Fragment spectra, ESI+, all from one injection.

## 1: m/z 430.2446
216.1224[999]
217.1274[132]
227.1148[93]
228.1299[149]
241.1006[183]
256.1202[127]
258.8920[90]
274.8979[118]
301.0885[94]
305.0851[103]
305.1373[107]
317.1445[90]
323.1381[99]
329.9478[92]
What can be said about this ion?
Ion formula probably C22H32N5O4+. Confidence 0.60. tR 3.3 min.
Fragment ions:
323.1381: C19H19N2O3+
305.1373: C15H19N3O4+•
241.1006: C19H13+
216.1224: C10H18NO4+

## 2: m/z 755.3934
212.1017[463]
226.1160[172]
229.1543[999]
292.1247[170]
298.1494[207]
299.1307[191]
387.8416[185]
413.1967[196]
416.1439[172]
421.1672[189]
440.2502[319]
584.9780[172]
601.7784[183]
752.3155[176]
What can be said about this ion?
Ion C33H55N8O12+, likely [M+H]+ of C33H54N8O12; structure open. This scan alone may not settle the call. Confidence 0.80. tR 3.3 min.
Fragment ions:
421.1672: C14H25N6O9+
416.1439: C20H22N3O7+
299.1307: C7H19N6O7+
292.1247: C9H18N5O6+
229.1543: C11H21N2O3+

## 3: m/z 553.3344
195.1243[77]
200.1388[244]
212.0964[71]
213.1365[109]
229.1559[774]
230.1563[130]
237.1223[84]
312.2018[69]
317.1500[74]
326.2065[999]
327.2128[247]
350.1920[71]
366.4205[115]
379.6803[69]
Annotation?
Ion formula probably C26H45N6O7+. Confidence 0.58. tR 3.4 min.
Candidates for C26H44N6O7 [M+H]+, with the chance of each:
0.08 CC(C)CC(NC(=O)C1CCCN1C(=O)C1CCCN1C(=O)C(NC(=O)C(N)CCC(N)=O)C(C)C)C(=O)O (in silico)
0.05 CCC(C)C(NC(=O)C(N)CC(N)=O)C(=O)N1CCCC1C(=O)N1CCCC1C(=O)NC(CC(C)C)C(=O)O
0.87 something else
Fragment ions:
350.1920: C14H28N3O7+
326.2065: C16H28N3O4+
317.1500: C17H21N2O4+
237.1223: C12H17N2O3+
200.1388: C9H18N3O2+
195.1243: C9H15N4O+

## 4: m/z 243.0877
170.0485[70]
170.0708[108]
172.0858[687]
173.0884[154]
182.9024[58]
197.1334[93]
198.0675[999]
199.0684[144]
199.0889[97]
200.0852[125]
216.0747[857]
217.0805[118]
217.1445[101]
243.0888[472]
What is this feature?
Ion formula probably C12H11N4O2+. This scan alone may not settle the call. tR 3.4 min.

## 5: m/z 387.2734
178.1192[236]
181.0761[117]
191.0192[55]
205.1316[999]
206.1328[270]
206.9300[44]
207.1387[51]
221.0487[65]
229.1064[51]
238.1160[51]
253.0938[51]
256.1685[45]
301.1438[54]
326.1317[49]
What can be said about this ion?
Ion formula probably C20H36N4NaO2+. This scan alone may not settle the call. Confidence 0.76. tR 3.6 min.
Fragment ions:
256.1685: C17H22NO+
229.1064: C10H14N4NaO+
205.1316: C10H18N2NaO+
181.0761: C12H9N2+
178.1192: C9H17NNaO+

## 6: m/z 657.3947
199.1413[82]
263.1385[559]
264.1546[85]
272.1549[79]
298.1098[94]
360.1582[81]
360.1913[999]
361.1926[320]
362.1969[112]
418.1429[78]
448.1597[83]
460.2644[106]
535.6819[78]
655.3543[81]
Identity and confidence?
[M+H]+ of C34H52N6O7; a weak lead is CC(C)C(N)C(=O)NC(C(=O)NC(C(=O)N1CCCC1C(=O)N1CCCC1C(=O)NC(Cc1ccccc1)C(=O)O)C(C)C)C(C)C or something close to it. Class: Polypeptides. This scan alone may not settle the call. Confidence 0.68. tR 3.8 min.
Candidates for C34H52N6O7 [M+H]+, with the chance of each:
0.68 CC(C)C(N)C(=O)NC(C(=O)NC(C(=O)N1CCCC1C(=O)N1CCCC1C(=O)NC(Cc1ccccc1)C(=O)O)C(C)C)C(C)C
0.32 something else
Fragment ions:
460.2644: C19H36N6O7+•
360.1913: C19H26N3O4+
360.1582: C23H22NO3+
272.1549: C7H22N5O6+
264.1546: C10H22N3O5+
263.1385: C14H19N2O3+

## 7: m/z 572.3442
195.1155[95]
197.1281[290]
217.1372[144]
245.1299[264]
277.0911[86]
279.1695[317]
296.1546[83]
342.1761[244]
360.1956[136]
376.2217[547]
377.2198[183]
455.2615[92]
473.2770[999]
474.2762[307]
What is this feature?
Ion formula probably C30H46N5O6+. This scan alone may not settle the call. Confidence 0.69. tR 3.8 min.
Fragment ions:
474.2762: C29H36N3O3+
376.2217: C20H30N3O4+
342.1761: C14H24N5O5+
279.1695: C15H23N2O3+
197.1281: C10H17N2O2+

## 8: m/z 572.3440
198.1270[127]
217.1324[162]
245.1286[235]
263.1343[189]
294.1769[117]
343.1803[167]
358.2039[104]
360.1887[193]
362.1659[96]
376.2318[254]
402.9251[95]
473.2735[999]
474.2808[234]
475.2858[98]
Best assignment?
Ion formula probably C30H46N5O6+. This scan alone may not settle the call. Confidence 0.69. tR 3.9 min.
Fragment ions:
473.2735: C25H37N4O5+
360.1887: C14H26N5O6+
294.1769: C10H24N5O5+
263.1343: C9H19N4O5+
245.1286: C14H17N2O2+
217.1324: C13H17N2O+
198.1270: C14H16N+

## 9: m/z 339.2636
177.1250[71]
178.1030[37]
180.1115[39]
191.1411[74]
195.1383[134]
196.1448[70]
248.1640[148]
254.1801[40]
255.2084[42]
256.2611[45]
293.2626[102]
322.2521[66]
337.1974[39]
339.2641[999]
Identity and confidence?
Ion formula probably C19H35N2O3+. tR 3.9 min.

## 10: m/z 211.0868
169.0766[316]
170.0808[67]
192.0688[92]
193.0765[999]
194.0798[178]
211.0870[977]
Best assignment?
[M+H]+ of C13H10N2O; best candidate, uncertain: 1-acetyl beta carboline, CC(=O)c1nccc2c1[nH]c1ccccc12. Confidence 0.70. tR 4.8 min.
Candidates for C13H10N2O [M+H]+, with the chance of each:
0.70 1-acetyl beta carboline, CC(=O)c1nccc2c1[nH]c1ccccc12
0.05 1-(3H-benzo[e]benzimidazol-2-yl)ethanone, CC(=O)c1nc2c(ccc3ccccc32)[nH]1
0.25 something else
Fragment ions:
211.0870: C13H11N2O+ precursor
193.0765: C13H9N2+
169.0766: C11H9N2+

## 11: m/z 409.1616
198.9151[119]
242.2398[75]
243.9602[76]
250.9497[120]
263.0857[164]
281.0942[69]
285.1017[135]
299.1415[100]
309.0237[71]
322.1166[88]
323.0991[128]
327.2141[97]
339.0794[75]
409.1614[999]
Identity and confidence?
Ion formula probably C22H26NaO6+. This ion alone may not settle the call. tR 5.1 min.

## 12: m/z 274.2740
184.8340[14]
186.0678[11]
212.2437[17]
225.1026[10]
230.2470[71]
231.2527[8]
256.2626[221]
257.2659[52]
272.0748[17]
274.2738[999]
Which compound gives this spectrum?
Ion C16H36NO2+, likely [M+H]+ of C16H35NO2; structure open. This scan alone may not settle the call. Confidence 0.83. tR 5.3 min.
Candidates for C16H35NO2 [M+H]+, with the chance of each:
0.16 Lauryldiethanolamine, CCCCCCCCCCCCN(CCO)CCO
0.84 something else
Fragment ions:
274.2738: C16H36NO2+ precursor
256.2626: C16H34NO+
230.2470: C14H32NO+

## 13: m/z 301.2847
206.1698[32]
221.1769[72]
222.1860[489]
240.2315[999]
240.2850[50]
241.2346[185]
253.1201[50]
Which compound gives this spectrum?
[M+H]+ of C17H36N2O2; a weak lead is lauramidopropyl dimethylamine oxide, CCCCCCCCCCCC(=O)NCCC[N+](C)(C)[O-] or something close to it. Confidence 0.65. tR 5.4 min.
Candidates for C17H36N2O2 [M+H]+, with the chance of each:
0.65 lauramidopropyl dimethylamine oxide, CCCCCCCCCCCC(=O)NCCC[N+](C)(C)[O-]
0.35 something else
Fragment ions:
240.2315: C15H30NO+

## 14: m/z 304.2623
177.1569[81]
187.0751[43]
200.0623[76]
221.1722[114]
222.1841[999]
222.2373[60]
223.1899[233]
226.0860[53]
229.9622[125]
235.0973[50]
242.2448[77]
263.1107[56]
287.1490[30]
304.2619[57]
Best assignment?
Ranked ion formulas (unconfirmed): C20H34NO+ 0.11. tR 5.4 min.

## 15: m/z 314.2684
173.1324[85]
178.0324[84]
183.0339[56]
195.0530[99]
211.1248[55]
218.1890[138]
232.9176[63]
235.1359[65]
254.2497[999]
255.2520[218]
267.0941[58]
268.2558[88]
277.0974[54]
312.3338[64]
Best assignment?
Composition C18H36NO3+; not identified further. tR 5.5 min.

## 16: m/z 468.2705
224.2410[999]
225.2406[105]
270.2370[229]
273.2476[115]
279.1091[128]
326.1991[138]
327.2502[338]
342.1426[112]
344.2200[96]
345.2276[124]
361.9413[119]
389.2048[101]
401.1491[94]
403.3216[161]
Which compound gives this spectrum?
Ion formula probably C21H43NO8P+. This scan alone may not settle the call. Some main peaks are unassigned, so the spectrum may be mixed. tR 5.6 min.

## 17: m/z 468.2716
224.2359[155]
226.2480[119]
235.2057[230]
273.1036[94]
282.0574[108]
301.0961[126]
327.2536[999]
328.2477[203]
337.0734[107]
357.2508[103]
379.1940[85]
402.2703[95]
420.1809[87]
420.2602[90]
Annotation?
Tentatively the lipid PE 16:0 (C21H42NO8P, [M+H]+). Confidence 0.58. tR 5.6 min.
Fragment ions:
328.2477: C18H34NO4+
327.2536: C19H35O4+
235.2057: C16H27O+

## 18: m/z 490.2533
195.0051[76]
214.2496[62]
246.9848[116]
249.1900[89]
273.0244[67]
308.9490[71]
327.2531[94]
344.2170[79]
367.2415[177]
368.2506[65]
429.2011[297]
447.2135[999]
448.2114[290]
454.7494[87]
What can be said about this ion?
Ion C21H42NNaO8P+, likely [M+Na]+ of C21H42NO8P; structure open. Class: Glycerophospholipids. Confidence 0.84. tR 5.6 min.
Fragment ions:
447.2135: C19H37NaO8P+
429.2011: C19H35NaO7P+
327.2531: C19H35O4+

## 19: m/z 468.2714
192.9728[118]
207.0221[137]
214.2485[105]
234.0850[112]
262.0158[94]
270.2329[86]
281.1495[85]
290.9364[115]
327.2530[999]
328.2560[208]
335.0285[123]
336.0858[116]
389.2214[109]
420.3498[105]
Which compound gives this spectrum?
Ion formula probably C21H43NO8P+. tR 5.7 min.

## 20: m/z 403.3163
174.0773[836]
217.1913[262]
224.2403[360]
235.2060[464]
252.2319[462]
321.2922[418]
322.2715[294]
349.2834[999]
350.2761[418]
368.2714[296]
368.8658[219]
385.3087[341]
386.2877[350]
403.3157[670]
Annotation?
Ion formula probably C21H43N2O5+. This scan alone may not settle the call. tR 5.7 min.

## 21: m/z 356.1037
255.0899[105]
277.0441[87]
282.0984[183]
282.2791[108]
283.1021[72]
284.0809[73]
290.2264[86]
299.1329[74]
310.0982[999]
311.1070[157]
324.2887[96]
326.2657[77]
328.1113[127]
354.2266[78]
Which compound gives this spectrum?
Ion C21H14N3O3+, likely [M+H]+ of C21H13N3O3; structure open. This scan alone may not settle the call. Confidence 0.89. tR 5.8 min.
Candidates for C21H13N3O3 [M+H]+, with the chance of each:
0.35 Pityriacitrin B, O=C(O)c1cc2c([nH]c3ccccc32)c(C(=O)c2c[nH]c3ccccc23)n1
0.08 O=C(O)c1cc2c([nH]c3ccccc32)c(=O)c(-c2c[nH]c3ccccc23)n1
0.57 something else
Fragment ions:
310.0982: C20H12N3O+
284.0809: C18H10N3O+

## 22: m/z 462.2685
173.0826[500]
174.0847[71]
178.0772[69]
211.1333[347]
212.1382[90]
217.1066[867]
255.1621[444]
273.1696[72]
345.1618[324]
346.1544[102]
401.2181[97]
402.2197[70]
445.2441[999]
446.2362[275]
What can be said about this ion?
Composition C22H40NO9+; not identified further. Class: Carboxylic acids and derivatives. This scan alone may not settle the call. Confidence 0.94. tR 5.8 min.
Fragment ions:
446.2362: C21H36NO9+
445.2441: C22H37O9+
401.2181: C20H33O8+
273.1696: C14H25O5+
217.1066: C10H17O5+
211.1333: C12H19O3+
173.0826: C11H11NO+•

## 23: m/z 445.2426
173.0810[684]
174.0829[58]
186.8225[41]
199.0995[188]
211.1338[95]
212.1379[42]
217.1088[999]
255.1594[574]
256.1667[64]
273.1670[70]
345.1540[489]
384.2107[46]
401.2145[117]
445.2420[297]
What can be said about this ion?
Composition C22H37O9+; not identified further. This ion alone may not settle the call. Confidence 0.92. tR 5.8 min.
Fragment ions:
445.2420: C22H37O9+ precursor
345.1540: C16H25O8+
255.1594: C14H23O4+
173.0810: C8H13O4+

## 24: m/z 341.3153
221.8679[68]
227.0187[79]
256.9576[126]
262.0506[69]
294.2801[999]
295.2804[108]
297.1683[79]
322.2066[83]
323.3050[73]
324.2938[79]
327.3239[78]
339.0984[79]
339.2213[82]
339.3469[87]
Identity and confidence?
Ion formula probably C20H41N2O2+. Confidence 0.87. tR 5.9 min.
Fragment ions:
323.3050: C20H39N2O+
294.2801: C19H36NO+

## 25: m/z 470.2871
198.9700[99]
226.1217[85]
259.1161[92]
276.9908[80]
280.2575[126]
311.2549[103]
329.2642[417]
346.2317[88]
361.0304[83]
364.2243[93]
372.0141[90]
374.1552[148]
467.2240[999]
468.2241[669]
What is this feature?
Ion formula probably C21H45NO8P+. Some main peaks are unassigned, so the spectrum may be mixed. tR 5.9 min.

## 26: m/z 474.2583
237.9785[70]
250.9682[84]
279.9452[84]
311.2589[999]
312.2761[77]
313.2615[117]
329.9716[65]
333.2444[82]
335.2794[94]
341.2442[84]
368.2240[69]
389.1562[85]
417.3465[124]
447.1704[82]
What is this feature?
Tentatively the lipid LPE 16:1 (C21H42NO7P, [M+Na]+). Confidence 0.58. tR 6.0 min.
Fragment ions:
341.2442: C16H38O5P+
311.2589: C19H35O3+

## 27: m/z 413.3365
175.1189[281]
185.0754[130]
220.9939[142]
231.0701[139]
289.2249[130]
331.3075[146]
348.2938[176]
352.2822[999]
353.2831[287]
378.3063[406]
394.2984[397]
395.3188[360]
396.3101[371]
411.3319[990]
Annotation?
Composition C23H45N2O4+; not identified further. This scan alone may not settle the call. Some main peaks are unassigned, so the spectrum may be mixed. tR 6.0 min.

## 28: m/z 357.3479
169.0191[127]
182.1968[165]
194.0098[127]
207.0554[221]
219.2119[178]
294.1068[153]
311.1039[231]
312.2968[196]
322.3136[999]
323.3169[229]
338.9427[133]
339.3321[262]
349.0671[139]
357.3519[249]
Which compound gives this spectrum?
Ion formula probably C21H45N2O2+. This scan alone may not settle the call. Some main peaks are unassigned, so the spectrum may be mixed. tR 6.0 min.

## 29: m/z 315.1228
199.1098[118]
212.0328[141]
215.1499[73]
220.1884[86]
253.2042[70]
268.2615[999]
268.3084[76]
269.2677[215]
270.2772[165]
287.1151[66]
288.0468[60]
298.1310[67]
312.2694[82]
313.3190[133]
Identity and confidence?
Ion formula probably C18H19O5+. This scan alone may not settle the call. Some main peaks are unassigned, so the spectrum may be mixed. tR 6.0 min.

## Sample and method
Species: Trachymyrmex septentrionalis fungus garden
Mass spectrometer: maXis
Sample: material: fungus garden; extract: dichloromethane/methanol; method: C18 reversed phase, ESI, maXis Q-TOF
Data set: NSF T septentrionalis Fungus Gardens Extracts 01
Repository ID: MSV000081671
